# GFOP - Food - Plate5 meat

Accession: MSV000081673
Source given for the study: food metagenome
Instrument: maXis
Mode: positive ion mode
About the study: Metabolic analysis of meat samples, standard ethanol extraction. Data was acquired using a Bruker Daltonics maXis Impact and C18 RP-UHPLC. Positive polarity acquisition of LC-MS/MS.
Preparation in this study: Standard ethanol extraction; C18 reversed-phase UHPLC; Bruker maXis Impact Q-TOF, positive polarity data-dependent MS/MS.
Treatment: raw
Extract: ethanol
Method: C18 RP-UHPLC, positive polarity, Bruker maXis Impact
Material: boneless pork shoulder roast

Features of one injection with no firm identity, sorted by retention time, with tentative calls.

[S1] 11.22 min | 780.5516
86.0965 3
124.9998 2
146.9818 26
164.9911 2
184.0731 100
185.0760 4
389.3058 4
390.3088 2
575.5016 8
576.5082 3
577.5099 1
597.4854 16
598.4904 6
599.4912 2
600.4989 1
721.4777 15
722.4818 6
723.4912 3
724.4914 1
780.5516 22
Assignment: Best ion formula, uncertain: C42H80NNaO8P+. Likely class: Glycerophospholipids. Estimated probability 0.62.
Fragment ions: 780.5516 = precursor; 721.4777 = C39H71NaO8P+ loss of C3H9N; 389.3058 = C25H41O3+; 146.9818 = C2H5NaO4P+

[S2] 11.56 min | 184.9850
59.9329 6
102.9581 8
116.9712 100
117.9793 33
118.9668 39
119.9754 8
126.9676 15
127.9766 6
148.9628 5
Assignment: Reads as inorganic or metal-containing ion. Estimated probability 0.80.

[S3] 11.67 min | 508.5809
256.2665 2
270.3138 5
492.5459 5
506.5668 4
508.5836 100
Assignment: Best ion formula, uncertain: C35H74N+.

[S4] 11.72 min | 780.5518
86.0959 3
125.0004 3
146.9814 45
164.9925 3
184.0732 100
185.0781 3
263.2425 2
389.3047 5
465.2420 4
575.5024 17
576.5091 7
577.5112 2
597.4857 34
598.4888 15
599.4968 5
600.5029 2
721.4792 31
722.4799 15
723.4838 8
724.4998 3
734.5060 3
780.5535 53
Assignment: Best ion formula, uncertain: C42H80NNaO8P+. Likely class: Glycerophospholipids. Estimated probability 0.62.
Fragment ions: 780.5535 = precursor; 721.4792 = C39H71NaO8P+ loss of C3H9N; 389.3047 = C25H41O3+; 146.9814 = C2H5NaO4P+

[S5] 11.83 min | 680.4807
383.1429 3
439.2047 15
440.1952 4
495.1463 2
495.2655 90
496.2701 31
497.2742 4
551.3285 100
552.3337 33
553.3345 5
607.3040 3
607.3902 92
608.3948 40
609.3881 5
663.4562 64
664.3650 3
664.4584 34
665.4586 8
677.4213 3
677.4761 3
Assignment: Likely Tris(2,4-di-tert-butylphenyl)phosphate, CC(C)(C)c1ccc(OP(=O)(Oc2ccc(C(C)(C)C)cc2C(C)(C)C)Oc2ccc(C(C)(C)C)cc2C(C)(C)C)c(C(C)(C)C)c1 (C42H63O4P, [M+NH4]+). Likely class: Organic phosphoric acids and derivatives. Estimated probability 0.80.
Chance of each structure for C42H63O4P [M+NH4]+: 80% Tris(2,4-di-tert-butylphenyl)phosphate, CC(C)(C)c1ccc(OP(=O)(Oc2ccc(C(C)(C)C)cc2C(C)(C)C)Oc2ccc(C(C)(C)C)cc2C(C)(C)C)c(C(C)(C)C)c1; 20% none of these
Fragment ions: 664.4584 = C42H65O4P+•; 663.4562 = C42H64O4P+ loss of NH3; 607.3902 = C38H56O4P+ loss of C4H11N; 551.3285 = C34H48O4P+ loss of C8H19N; 495.2655 = C30H40O4P+ loss of C12H27N; 439.2047 = C26H32O4P+

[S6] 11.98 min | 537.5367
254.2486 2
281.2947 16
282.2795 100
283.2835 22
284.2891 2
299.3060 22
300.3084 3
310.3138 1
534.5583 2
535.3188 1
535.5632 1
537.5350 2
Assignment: [M+H]+ of C34H68N2O2; a weak lead is N-[2-(hexadecanoylamino)ethyl]hexadecanamide, CCCCCCCCCCCCCCCC(=O)NCCNC(=O)CCCCCCCCCCCCCCC or something close to it. Estimated probability 0.68.
Chance of each structure for C34H68N2O2 [M+H]+: 68% N-[2-(hexadecanoylamino)ethyl]hexadecanamide, CCCCCCCCCCCCCCCC(=O)NCCNC(=O)CCCCCCCCCCCCCCC; 32% none of these
Fragment ions: 537.5350 = precursor; 299.3060 = C18H39N2O+; 282.2795 = C18H36NO+; 281.2947 = C18H37N2+

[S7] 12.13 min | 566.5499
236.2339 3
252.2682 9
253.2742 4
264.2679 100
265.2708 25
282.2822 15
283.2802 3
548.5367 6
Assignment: Tentatively the lipid Cer 36:1;O2 (C36H71NO3, [M+H]+). Estimated probability 0.67.
Fragment ions: 548.5367 = C36H70NO2+ loss of H2O; 264.2679 = C18H34N+; 252.2682 = C17H34N+

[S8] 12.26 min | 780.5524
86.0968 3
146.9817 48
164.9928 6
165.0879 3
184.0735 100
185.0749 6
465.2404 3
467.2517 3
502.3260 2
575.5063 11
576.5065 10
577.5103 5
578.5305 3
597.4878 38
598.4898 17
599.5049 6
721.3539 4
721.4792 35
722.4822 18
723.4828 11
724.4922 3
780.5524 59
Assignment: Best ion formula, uncertain: C42H80NNaO8P+. Likely class: Glycerophospholipids. Estimated probability 0.62.
Fragment ions: 780.5524 = precursor; 722.4822 = C39H72NaO8P+•; 721.4792 = C39H71NaO8P+ loss of C3H9N; 599.5049 = C39H67O4+ loss of C3H13NNaO4P; 164.9928 = C2H7NaO5P+; 146.9817 = C2H5NaO4P+

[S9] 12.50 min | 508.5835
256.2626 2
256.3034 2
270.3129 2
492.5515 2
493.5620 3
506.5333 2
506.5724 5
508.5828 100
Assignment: Reads as inorganic or metal-containing ion. This scan alone may not settle the call. Estimated probability 0.59.

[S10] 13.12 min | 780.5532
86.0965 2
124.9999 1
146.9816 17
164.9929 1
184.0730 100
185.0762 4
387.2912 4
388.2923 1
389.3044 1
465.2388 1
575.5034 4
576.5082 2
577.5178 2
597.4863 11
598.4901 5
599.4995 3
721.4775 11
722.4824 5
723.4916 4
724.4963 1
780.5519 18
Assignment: Best ion formula, uncertain: C42H80NNaO8P+. Likely class: Glycerophospholipids. Estimated probability 0.62.
Fragment ions: 780.5519 = precursor; 721.4775 = C39H71NaO8P+ loss of C3H9N; 146.9816 = C2H5NaO4P+

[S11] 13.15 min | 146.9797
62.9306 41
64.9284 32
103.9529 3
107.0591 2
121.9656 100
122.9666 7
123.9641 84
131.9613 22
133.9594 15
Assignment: Reads as inorganic or metal-containing ion. Estimated probability 0.80.

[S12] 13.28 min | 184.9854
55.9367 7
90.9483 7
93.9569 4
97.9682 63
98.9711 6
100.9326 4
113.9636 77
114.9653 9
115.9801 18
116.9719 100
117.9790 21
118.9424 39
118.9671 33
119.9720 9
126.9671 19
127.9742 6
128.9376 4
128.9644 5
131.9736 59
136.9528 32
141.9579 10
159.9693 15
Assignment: Reads as inorganic or metal-containing ion. This scan alone may not settle the call. Estimated probability 0.78.

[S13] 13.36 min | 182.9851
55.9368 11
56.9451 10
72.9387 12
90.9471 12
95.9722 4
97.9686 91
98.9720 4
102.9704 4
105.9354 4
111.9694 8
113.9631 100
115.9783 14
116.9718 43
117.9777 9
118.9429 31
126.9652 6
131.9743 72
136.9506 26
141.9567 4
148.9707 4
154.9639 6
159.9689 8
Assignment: Reads as inorganic or metal-containing ion. Estimated probability 0.80.
